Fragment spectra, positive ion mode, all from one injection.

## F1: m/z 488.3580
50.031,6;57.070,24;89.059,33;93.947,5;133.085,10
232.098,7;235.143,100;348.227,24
Small ions: 133.085 C6H13O3+, 89.059 C4H9O2+, 57.070 C4H9+. No formula scored well. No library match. RT = 360 s

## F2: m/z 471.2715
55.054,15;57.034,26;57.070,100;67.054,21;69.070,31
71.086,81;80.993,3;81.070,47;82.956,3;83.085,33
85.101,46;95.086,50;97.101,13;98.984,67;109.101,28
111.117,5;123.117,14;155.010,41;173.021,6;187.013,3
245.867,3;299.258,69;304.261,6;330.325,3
Likely the lipid LPG 15:0 (C21H43O9P, [M+H]+). Confidence 0.90. RT = 381 s.
Peak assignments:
  m/z 299.258 C18H35O3+
  m/z 173.021 C3H10O6P+
  m/z 155.010 C3H8O5P+
  m/z 123.117 C9H15+
  m/z 111.117 C8H15+
  m/z 109.101 C8H13+
  m/z 98.984 H4O4P+
  m/z 97.101 C7H13+
  m/z 95.086 C7H11+
  m/z 85.101 C6H13+
  m/z 83.085 C6H11+
  m/z 81.070 C6H9+
  m/z 71.086 C5H11+
  m/z 69.070 C5H9+
  m/z 67.054 C5H7+
  m/z 57.070 C4H9+
  m/z 57.034 C3H5O+
  m/z 55.054 C4H7+

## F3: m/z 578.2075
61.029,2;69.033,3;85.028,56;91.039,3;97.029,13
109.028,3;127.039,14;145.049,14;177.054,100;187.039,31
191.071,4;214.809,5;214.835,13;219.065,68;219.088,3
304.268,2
[M+NH4]+ of C24H32O15; a weak lead is COc1c(CCC(=O)O)c(OC2OC(CO)C(O)C(O)C2OC2OC(CO)C(O)C(O)C2O)cc2occc12 or something close to it. Confidence 0.52. RT = 109 s.
Peak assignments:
  m/z 219.065 C12H11O4+
  m/z 187.039 C11H7O3+
  m/z 177.054 C10H9O3+
  m/z 145.049 C6H9O4+
  m/z 127.039 C6H7O3+
  m/z 97.029 C5H5O2+
  m/z 85.028 C4H5O2+

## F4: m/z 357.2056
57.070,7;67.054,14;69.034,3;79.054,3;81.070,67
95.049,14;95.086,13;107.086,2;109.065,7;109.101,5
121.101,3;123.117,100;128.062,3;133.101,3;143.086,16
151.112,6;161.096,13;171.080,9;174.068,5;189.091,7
Likely CCC(C)C=C(C)C=CC(=O)OC1C=CC2=CC(=O)C(O)=CC2(C)C1C (C22H28O4, [M+H]+). Likely class: Fatty Acyls. Confidence 0.74. RT = 368 s.
Candidates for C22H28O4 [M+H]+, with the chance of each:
  CCC(C)C=C(C)C=CC(=O)OC1C=CC2=CC(=O)C(O)=CC2(C)C1C (0.74)
  something else (0.26)
Peak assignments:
  m/z 189.091 C12H13O2+ (piece *C1C=CC2=CC(=O)C(O)=CC2(C)C1C)
  m/z 171.080 C12H11O+
  m/z 161.096 C11H13O+
  m/z 151.112 C10H15O+ (piece *C(=O)C=CC(C)=CC(C)CC)
  m/z 143.086 C11H11+
  m/z 123.117 C9H15+ (piece *C=CC(C)=CC(C)CC)
  m/z 109.101 C8H13+
  m/z 109.065 C7H9O+
  m/z 95.086 C7H11+
  m/z 95.049 C6H7O+
  m/z 81.070 C6H9+
  m/z 67.054 C5H7+
  m/z 57.070 C4H9+ (piece *C(C)CC)

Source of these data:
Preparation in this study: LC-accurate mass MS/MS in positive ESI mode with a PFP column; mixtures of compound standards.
Run type: standard
Material: mixture of reference compounds (metabolites and exposome chemicals)
Method: positive ESI, PFP column
Dataset: 2022 CASMI Contest - Raw Data
Accession: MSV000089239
